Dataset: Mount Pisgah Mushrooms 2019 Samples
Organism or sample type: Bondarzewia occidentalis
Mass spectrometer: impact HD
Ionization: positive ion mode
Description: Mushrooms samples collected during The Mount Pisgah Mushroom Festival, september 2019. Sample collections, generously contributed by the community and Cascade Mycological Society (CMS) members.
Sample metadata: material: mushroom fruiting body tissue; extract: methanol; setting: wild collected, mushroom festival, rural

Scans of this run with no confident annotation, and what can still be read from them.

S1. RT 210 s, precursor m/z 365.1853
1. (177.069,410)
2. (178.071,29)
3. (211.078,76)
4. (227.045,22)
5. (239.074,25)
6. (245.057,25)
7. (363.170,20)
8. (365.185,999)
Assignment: Tentative composition C20H26N2NaO3+. (p = 0.62).
Peak assignments: 365.185: C20H26N2NaO3+ (precursor); 177.069: C14H9+

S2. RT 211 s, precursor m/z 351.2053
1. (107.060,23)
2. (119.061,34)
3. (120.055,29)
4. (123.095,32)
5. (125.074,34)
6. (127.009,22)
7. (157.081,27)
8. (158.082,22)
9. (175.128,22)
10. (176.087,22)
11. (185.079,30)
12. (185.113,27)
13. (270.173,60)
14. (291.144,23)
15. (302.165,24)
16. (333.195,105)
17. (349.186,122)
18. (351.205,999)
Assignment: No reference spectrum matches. No confident formula. Precursor loses H2O to 333.195. Low-mass fragments fit 120.055 C6H6N3+, 107.060 C6H7N2+.

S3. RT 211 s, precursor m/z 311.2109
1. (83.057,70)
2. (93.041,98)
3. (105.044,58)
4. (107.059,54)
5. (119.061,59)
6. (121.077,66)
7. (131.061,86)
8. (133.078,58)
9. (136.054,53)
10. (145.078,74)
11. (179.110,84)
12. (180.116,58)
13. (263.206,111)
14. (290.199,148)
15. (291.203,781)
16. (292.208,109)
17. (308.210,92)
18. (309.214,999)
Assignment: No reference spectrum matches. No confident formula. Precursor loses CH4S to 263.206. Low-mass fragments fit 119.061 C7H7N2+, 105.044 C6H5N2+.

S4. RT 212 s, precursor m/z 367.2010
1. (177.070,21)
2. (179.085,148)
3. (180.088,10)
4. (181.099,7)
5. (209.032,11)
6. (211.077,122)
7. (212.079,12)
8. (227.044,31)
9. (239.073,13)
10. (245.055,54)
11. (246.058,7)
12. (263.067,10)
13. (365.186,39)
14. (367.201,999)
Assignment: Tentative composition C20H28N2NaO3+. A better scan would help confirm this.

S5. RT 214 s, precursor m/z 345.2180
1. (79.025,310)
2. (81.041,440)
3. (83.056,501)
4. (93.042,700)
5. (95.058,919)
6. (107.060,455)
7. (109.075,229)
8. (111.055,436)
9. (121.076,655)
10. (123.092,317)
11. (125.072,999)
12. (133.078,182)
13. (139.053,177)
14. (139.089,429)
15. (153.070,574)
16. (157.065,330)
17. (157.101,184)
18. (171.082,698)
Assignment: Tentative composition C20H29N2O3+. Another ion of the same compound would help confirm this. (p = 0.71).
Peak assignments: 157.101: C12H13+; 157.065: C11H9O+; 153.070: C12H9+; 125.072: C6H9N2O+; 123.092: C7H11N2+; 121.076: C7H9N2+; 111.055: C5H7N2O+; 109.075: C6H9N2+; 107.060: C6H7N2+

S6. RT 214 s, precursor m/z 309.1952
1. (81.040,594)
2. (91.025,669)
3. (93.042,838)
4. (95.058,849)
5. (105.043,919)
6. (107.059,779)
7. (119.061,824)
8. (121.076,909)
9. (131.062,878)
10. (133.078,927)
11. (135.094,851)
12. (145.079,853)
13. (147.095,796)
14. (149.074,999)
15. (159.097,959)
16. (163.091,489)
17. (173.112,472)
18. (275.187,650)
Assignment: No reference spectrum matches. No confident formula. Low-mass fragments fit 121.076 C7H9N2+.

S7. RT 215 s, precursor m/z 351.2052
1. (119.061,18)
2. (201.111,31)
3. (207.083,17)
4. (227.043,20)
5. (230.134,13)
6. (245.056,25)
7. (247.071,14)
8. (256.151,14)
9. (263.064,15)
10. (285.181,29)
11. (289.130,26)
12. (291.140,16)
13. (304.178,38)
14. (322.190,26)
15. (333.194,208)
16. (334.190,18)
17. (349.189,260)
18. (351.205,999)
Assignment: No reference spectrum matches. Candidate ion formulas, none certain: C20H28N2NaO2+ (score 0.10, explains 53%). Precursor loses H2O to 333.194.

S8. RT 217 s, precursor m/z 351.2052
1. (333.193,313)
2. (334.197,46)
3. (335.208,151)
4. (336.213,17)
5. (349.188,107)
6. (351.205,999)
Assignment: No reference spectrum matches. Candidate ion formulas, none certain: C20H28N2NaO2+ (score 0.11, explains 61%). Precursor loses H2O to 333.193.

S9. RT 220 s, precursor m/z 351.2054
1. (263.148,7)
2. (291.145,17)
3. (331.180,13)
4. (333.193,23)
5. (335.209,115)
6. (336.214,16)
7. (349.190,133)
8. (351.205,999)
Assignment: Tentative composition C20H28N2NaO2+.

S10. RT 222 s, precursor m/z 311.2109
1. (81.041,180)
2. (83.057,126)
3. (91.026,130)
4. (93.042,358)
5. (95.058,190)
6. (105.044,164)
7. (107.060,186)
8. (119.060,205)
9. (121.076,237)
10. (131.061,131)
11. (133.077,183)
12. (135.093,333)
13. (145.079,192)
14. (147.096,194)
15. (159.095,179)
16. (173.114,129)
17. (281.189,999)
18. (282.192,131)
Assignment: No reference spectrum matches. No confident formula. Low-mass fragments fit 121.076 C7H9N2+, 119.060 C7H7N2+, 107.060 C6H7N2+, 105.044 C6H5N2+.

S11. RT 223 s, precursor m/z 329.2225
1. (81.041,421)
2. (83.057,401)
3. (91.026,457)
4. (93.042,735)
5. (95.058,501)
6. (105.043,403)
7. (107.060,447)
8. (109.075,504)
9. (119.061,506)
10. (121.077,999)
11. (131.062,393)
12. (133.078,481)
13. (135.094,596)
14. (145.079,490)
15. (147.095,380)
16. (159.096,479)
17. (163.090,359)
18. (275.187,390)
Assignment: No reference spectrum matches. No confident formula. Low-mass fragments fit 119.061 C7H7N2+, 109.075 C6H9N2+, 107.060 C6H7N2+.

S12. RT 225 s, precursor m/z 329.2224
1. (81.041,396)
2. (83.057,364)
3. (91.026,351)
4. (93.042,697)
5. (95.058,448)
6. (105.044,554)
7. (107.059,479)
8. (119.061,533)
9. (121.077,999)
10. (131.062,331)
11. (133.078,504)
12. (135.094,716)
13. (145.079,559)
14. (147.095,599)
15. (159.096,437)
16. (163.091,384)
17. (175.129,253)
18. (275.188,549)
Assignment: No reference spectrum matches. No confident formula. Low-mass fragments fit 119.061 C7H7N2+.

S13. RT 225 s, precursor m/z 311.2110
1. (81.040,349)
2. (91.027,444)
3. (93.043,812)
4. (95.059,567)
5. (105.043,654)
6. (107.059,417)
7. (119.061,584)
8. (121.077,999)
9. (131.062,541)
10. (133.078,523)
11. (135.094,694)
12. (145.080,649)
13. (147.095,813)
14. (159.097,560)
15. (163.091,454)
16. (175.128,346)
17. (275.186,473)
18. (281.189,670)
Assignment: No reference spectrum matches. No confident formula.

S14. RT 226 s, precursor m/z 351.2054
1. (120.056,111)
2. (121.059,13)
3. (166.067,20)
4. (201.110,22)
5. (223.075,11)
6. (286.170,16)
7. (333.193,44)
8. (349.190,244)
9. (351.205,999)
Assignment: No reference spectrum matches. Candidate ion formulas, none certain: C20H28N2NaO2+ (score 0.09, explains 63%). Precursor loses H2O to 333.193.

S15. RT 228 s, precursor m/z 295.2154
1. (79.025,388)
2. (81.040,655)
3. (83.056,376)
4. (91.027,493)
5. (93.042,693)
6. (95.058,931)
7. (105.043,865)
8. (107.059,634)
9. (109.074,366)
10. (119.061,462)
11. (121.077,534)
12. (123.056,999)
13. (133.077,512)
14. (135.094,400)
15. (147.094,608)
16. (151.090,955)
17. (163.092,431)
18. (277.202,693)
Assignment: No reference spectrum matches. No confident formula.

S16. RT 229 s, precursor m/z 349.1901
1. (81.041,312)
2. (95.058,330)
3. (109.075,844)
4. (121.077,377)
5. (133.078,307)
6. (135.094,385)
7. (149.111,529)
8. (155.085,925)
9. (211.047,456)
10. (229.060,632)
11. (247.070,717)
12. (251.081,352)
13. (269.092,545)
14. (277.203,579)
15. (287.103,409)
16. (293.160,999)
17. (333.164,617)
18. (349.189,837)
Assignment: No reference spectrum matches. No confident formula. Low-mass fragments fit 155.085 C12H11+, 109.075 C6H9N2+.

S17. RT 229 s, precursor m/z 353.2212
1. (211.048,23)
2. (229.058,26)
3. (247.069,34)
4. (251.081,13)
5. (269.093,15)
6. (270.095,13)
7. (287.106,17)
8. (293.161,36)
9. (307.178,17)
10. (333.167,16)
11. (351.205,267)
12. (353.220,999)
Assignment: Tentative composition C20H30N2NaO2+. A better scan would help confirm this.

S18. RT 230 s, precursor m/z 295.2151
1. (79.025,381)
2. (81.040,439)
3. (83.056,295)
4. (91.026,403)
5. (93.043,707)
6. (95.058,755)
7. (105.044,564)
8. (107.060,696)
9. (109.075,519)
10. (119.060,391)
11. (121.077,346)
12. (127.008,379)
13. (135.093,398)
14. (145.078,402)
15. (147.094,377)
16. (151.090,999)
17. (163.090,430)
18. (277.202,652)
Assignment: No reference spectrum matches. No confident formula. Low-mass fragments fit 119.060 C7H7N2+, 107.060 C6H7N2+.

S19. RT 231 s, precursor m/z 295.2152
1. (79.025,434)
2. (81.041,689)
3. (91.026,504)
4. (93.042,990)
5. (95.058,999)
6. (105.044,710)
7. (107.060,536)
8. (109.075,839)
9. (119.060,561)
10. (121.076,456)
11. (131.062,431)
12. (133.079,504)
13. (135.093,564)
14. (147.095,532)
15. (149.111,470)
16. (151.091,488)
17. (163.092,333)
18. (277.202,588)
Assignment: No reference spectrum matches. No confident formula. Low-mass fragments fit 121.076 C7H9N2+, 119.060 C7H7N2+, 109.075 C6H9N2+, 107.060 C6H7N2+.

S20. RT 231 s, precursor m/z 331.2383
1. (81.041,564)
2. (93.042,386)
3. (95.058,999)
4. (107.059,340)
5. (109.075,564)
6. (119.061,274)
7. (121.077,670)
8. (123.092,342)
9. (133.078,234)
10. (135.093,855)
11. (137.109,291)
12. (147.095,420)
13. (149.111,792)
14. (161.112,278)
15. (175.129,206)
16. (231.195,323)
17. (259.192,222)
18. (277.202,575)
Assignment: Tentative composition C20H31N2O2+. Another ion of the same compound would help confirm this. Some main peaks are unassigned, so the spectrum may be mixed.

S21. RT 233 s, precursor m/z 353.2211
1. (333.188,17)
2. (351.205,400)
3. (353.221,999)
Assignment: Tentative composition C20H30N2NaO2+. A better scan would help confirm this.

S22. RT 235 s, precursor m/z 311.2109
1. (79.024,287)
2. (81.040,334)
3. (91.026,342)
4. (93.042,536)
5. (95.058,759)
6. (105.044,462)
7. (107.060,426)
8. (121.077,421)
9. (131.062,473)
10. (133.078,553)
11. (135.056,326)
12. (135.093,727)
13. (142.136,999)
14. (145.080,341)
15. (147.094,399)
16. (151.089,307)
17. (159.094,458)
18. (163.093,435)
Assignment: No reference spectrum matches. No confident formula. Low-mass fragments fit 107.060 C6H7N2+, 105.044 C6H5N2+.

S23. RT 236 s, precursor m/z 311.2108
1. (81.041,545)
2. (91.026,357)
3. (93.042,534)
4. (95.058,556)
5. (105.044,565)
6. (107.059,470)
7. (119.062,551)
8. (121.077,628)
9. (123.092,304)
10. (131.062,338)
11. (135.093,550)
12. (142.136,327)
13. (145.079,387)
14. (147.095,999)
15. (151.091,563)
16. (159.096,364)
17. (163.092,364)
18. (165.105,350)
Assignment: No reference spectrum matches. No confident formula. Low-mass fragments fit 123.092 C7H11N2+, 105.044 C6H5N2+.

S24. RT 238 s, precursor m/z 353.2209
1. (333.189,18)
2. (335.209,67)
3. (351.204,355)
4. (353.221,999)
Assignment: Tentative composition C20H30N2NaO2+.

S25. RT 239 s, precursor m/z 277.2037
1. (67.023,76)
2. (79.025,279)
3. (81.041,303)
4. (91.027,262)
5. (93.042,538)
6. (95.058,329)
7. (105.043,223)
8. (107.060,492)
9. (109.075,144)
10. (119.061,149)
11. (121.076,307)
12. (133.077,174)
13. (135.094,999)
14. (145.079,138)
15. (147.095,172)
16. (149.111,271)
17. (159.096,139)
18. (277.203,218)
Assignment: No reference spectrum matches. No confident formula. Low-mass fragments fit 121.076 C7H9N2+, 119.061 C7H7N2+.
